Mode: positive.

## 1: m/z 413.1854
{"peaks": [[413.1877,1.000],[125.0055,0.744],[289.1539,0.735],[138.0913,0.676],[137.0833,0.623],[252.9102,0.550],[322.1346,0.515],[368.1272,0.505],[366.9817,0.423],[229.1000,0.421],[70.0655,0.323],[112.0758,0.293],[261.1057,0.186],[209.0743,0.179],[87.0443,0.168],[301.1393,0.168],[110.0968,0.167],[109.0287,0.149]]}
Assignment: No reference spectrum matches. Tentative formulas, best first: C18H29N4O5S+ (score 0.09, explains 81%). Precursor loses C2H7N to 368.1272. Fragments with one fitting formula: 138.0913 C8H12NO+, 112.0758 C6H10NO+, 110.0968 C7H12N+, 109.0287 C6H5O2+, 87.0443 C4H7O2+, 70.0655 C4H8N+. Often a marker: 70.0655 (proline immonium); isomers are possible. RT = 104 s

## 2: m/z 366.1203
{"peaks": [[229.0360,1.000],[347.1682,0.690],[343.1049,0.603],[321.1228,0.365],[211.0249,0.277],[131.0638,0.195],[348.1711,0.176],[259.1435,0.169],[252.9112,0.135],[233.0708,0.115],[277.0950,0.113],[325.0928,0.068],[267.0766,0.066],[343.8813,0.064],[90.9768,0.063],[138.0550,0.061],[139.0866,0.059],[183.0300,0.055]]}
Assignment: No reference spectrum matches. Formula: undetermined. Fragments with one fitting formula: 139.0866 C7H11N2O+, 138.0550 C7H8NO2+. RT = 104 s

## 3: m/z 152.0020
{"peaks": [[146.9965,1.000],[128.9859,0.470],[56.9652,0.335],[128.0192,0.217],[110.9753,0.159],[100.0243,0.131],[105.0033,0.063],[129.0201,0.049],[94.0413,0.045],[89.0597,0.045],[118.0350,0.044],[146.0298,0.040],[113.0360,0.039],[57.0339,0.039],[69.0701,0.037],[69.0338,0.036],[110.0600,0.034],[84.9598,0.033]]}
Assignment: Likely metal adduct ion. (p = 0.70). RT = 104 s

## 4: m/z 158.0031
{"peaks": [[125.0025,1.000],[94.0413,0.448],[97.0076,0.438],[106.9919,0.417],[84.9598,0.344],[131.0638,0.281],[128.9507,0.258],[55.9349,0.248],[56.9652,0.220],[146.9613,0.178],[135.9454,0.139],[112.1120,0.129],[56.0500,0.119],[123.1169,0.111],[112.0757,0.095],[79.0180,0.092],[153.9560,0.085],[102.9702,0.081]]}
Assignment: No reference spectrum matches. Formula: undetermined. Fragments with one fitting formula: 79.0180 C5H3O+. RT = 105 s

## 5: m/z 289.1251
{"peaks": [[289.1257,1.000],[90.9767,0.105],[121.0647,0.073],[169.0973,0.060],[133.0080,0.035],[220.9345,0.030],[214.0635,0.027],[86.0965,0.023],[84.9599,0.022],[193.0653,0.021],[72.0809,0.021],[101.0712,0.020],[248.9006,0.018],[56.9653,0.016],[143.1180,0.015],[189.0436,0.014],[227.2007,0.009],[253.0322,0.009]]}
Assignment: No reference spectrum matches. Formula: undetermined. Fragments with one fitting formula: 121.0647 C8H9O+, 86.0965 C5H12N+, 72.0809 C4H10N+. Often a marker: 86.0965 (leucine or isoleucine immonium); isomers are possible. RT = 105 s

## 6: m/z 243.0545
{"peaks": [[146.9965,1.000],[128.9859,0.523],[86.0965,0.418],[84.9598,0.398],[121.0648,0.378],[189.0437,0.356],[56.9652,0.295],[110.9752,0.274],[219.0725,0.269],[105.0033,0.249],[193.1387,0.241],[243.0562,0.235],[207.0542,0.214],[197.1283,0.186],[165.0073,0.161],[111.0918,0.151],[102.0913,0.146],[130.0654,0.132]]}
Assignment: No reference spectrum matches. Formula: undetermined. Precursor loses C6H6 to 165.0073. Fragments with one fitting formula: 130.0654 C9H8N+, 121.0648 C8H9O+, 111.0918 C6H11N2+. RT = 105 s

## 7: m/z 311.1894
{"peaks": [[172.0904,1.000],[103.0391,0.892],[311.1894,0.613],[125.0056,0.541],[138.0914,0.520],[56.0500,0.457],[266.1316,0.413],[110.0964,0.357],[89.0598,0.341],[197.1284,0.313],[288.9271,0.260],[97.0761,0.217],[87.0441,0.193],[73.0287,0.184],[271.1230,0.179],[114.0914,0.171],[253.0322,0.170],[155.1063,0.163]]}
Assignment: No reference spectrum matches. Formula: undetermined. Precursor loses C2H7N to 266.1316. Fragments with one fitting formula: 138.0914 C8H12NO+, 114.0914 C6H12NO+, 110.0964 C7H12N+, 103.0391 C4H7O3+, 97.0761 C5H9N2+, 89.0598 C4H9O2+, 87.0441 C4H7O2+, 73.0287 C3H5O2+, 56.0500 C3H6N+. Often a marker: 89.0598 (polyethylene glycol unit); isomers are possible. RT = 106 s

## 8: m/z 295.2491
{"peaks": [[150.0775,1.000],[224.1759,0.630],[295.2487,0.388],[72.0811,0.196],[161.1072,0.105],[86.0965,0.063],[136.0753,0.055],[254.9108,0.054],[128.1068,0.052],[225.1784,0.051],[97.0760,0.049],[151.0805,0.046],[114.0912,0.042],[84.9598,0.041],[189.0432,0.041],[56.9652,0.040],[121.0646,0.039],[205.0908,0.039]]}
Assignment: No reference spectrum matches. Formula: undetermined. Fragments with one fitting formula: 136.0753 C8H10NO+, 128.1068 C7H14NO+, 86.0965 C5H12N+, 72.0811 C4H10N+. RT = 106 s

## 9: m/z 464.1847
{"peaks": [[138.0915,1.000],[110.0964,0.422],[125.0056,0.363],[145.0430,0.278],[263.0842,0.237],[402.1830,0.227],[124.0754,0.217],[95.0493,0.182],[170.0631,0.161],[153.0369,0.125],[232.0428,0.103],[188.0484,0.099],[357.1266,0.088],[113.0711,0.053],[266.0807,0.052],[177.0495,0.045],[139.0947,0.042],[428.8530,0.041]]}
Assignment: Tentative composition C22H30N3O6S+. (p = 0.63). RT = 107 s.
Assigned peaks: 402.1830 C21H28N3O3S+; 357.1266 C19H21N2O3S+; 263.0842 C13H15N2O2S+; 232.0428 C12H10NO2S+; 188.0484 C6H10N3O2S+; 170.0631 C8H12NOS+; 153.0369 C8H9OS+; 145.0430 C5H9N2OS+; 138.0915 C8H12NO+; 125.0056 C6H5OS+; 124.0754 C7H10NO+; 113.0711 C5H9N2O+; 110.0964 C7H12N+; 95.0493 C6H7O+

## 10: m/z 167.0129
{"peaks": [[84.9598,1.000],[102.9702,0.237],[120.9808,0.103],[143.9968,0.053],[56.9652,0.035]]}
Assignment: Likely inorganic or metal-containing ion. (p = 0.80). RT = 107 s

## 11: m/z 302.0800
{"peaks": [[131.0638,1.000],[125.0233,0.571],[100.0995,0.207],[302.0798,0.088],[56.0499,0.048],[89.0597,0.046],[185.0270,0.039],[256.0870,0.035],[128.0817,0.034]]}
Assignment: Likely CNC(=C[N+](=O)[O-])NCCSCc1ccc(C(=O)O)o1 (C11H15N3O5S, [M+H]+). Class: Furans. (p = 0.75). RT = 107 s.
Structure candidates for C11H15N3O5S [M+H]+, most likely first: 75% CNC(=C[N+](=O)[O-])NCCSCc1ccc(C(=O)O)o1; 25% other
Assigned peaks: 302.0798 C11H16N3O5S+ precursor; 131.0638 C5H11N2S+; 125.0233 C6H5O3+; 89.0597 C4H9O2+; 56.0499 C3H6N+

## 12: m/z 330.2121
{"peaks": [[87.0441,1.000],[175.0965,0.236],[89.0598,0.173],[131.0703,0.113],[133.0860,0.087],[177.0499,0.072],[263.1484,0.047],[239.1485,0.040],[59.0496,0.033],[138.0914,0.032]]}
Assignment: C13H32NO8+; most likely C13H28O8 as [M+NH4]+. No structure assigned. (p = 0.79). RT = 107 s.
Structure candidates for C13H28O8 [M+NH4]+, most likely first: 6% OCCOCCOCCOCCOCCOCC(O)CO; 5% COC(O)COCCOCCOCCOCCOCCO; 89% other
Assigned peaks: 263.1484 C12H23O6+; 239.1485 C10H23O6+; 175.0965 C8H15O4+; 131.0703 C6H11O3+; 89.0598 C4H9O2+; 87.0441 C4H7O2+

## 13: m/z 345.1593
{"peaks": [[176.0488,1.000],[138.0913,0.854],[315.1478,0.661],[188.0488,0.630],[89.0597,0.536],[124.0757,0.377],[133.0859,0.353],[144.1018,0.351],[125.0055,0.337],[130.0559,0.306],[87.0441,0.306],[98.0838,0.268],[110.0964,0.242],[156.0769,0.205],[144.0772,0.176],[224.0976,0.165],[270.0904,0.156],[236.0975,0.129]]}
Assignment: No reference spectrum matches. Tentative formulas, best first: C14H25N4O4S+ (score 0.19, explains 100%). Precursor loses CH2O to 315.1478. Fragments with one fitting formula: 156.0769 C6H10N3O2+, 144.1018 C7H14NO2+, 138.0913 C8H12NO+, 124.0757 C7H10NO+, 110.0964 C7H12N+, 89.0597 C4H9O2+, 87.0441 C4H7O2+. Often a marker: 89.0597 (polyethylene glycol unit); isomers are possible. RT = 108 s

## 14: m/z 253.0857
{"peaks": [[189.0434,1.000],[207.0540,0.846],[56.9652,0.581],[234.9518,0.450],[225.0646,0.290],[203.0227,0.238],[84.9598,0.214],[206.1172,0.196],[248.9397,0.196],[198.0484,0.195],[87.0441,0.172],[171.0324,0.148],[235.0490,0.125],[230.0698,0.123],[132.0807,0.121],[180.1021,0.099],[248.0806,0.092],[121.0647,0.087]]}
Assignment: Reads as calcium adduct ion (CaC10H17N2O3+). (p = 0.61). RT = 108 s

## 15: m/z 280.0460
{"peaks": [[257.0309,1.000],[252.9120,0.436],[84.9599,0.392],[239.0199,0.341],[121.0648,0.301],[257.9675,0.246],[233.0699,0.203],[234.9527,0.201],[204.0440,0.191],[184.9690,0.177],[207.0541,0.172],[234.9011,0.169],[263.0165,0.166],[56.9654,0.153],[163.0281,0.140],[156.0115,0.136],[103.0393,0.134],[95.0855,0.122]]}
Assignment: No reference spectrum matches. Formula: undetermined. Fragments with one fitting formula: 121.0648 C8H9O+. RT = 108 s

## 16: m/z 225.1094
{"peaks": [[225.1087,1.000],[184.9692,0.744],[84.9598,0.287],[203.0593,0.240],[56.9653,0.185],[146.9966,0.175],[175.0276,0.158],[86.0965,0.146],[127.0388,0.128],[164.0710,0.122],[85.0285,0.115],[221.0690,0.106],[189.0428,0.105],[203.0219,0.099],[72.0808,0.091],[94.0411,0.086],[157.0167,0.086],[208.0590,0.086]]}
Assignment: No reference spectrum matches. Formula: undetermined. Fragments with one fitting formula: 86.0965 C5H12N+, 85.0285 C4H5O2+, 72.0808 C4H10N+. Often a marker: 86.0965 (leucine or isoleucine immonium); isomers are possible. RT = 108 s

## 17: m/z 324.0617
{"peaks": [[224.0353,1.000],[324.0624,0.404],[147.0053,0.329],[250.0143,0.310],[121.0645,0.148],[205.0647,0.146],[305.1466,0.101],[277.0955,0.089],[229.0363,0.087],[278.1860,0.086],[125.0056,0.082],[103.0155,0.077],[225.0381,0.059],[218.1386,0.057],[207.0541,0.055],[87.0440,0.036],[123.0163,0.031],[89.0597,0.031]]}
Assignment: Tentatively CNC(=C[N+](=O)[O-])NCCSCc1ccc(C(=O)O)o1 (C11H15N3O5S, [M+Na]+). This ion alone may not settle the call. (p = 0.68). RT = 109 s.
Assigned peaks: 324.0624 C11H15N3NaO5S+ precursor; 250.0143 C9H9NNaO4S+; 224.0353 C8H11NNaO3S+; 205.0647 C7H13N2O3S+; 147.0053 C6H4NaO3+; 125.0056 C6H5OS+; 121.0645 C8H9O+; 103.0155 C5H4NaO+

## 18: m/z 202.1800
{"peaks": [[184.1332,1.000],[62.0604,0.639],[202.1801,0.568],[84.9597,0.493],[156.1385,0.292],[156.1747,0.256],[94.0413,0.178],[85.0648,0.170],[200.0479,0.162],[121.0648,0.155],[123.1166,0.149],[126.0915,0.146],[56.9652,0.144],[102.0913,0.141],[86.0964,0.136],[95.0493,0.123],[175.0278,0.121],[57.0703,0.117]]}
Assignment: C11H24NO2+; most likely C11H23NO2 as [M+H]+. No structure assigned. RT = 109 s

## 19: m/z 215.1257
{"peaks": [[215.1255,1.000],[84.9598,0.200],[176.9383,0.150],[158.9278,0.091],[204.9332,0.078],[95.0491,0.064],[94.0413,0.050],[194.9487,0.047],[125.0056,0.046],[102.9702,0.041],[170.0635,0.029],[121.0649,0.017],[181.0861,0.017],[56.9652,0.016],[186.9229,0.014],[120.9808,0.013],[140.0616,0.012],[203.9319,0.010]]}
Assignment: Likely inorganic or metal-containing ion. (p = 0.80). RT = 109 s

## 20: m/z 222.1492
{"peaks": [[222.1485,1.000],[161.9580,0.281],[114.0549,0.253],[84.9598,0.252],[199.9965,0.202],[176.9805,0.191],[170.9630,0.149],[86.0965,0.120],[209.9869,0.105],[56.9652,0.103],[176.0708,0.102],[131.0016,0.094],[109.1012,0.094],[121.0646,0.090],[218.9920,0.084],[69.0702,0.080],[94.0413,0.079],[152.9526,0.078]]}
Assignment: Tentative composition C13H20NO2+. A better scan would help confirm this. Much of the strong signal is not assigned to this ion. RT = 109 s

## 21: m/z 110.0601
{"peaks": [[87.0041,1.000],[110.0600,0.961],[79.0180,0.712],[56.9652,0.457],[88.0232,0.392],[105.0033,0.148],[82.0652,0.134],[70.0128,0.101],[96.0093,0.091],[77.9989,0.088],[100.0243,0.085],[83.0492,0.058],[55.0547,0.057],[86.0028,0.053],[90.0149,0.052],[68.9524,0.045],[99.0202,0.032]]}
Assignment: Ion formula C6H8NO+; adduct and structure open. May be an in-source fragment. Much of the strong signal is not assigned to this ion. RT = 110 s

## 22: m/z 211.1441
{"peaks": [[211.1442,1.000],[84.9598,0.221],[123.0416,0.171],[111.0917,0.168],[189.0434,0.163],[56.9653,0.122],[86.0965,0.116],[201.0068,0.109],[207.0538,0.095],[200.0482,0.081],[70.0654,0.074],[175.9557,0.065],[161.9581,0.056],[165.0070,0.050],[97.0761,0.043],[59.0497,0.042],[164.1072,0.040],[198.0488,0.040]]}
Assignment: C11H19N2O2+; most likely C11H15NO2 as [M+NH4]+. No structure assigned. RT = 110 s

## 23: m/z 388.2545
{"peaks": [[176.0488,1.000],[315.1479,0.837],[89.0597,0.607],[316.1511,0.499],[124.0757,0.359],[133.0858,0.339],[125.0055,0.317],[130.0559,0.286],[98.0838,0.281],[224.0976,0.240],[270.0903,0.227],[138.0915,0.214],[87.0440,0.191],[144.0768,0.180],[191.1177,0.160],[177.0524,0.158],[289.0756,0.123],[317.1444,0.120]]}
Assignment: Tentative composition C16H38NO9+. A better scan would help confirm this. Much of the strong signal is not assigned to this ion. RT = 111 s

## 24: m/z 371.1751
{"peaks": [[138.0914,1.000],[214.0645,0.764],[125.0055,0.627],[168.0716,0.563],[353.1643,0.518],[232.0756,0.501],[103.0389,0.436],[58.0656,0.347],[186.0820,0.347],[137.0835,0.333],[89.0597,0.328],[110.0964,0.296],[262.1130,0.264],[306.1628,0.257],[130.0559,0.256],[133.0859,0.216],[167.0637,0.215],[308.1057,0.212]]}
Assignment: C16H27N4O4S+; most likely C16H26N4O4S as [M+H]+. No structure assigned. Class: Organonitrogen compounds. A better scan would help confirm this. (p = 0.84). RT = 111 s.
Assigned peaks: 353.1643 C16H25N4O3S+; 308.1057 C14H18N3O3S+; 262.1130 C14H18N2OS+•; 232.0756 C8H14N3O3S+; 214.0645 C8H12N3O2S+; 168.0716 C8H12N2S+•; 167.0637 C8H11N2S+; 138.0914 C8H12NO+; 137.0835 C8H11NO+•; 125.0055 C6H5OS+; 110.0964 C7H12N+; 103.0389 C4H7O3+; 58.0656 C3H8N+

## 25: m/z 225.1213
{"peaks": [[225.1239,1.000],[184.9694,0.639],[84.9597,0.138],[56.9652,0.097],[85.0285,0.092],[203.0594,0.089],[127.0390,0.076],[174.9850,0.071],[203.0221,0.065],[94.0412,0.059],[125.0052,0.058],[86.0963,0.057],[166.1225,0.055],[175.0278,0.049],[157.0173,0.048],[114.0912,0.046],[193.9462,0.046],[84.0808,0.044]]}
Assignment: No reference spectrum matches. Formula: undetermined. Fragments with one fitting formula: 166.1225 C10H16NO+, 114.0912 C6H12NO+, 86.0963 C5H12N+, 85.0285 C4H5O2+, 84.0808 C5H10N+. RT = 111 s

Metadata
Source: Homo sapiens
MS platform: Q Exactive
Study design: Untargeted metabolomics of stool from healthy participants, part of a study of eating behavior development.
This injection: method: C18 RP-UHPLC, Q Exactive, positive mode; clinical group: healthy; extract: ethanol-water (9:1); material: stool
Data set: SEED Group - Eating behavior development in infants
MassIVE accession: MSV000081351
